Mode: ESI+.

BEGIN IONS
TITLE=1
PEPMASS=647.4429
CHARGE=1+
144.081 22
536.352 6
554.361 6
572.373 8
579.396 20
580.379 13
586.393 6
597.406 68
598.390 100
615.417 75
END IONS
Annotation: Mass differences fit CH4O to 615.417. Low-mass fragments fit 144.081 C10H10N+. Candidate ion formulas, none certain: C40H59N2O5+ (score 0.43, explains 97%). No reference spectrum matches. Observed at 9.2 min.

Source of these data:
Source given for the study: environmental samples
Acquired on: Q Exactive
Extract: solid-phase extraction (PPL)
Setting: coral reef, Moorea
Material: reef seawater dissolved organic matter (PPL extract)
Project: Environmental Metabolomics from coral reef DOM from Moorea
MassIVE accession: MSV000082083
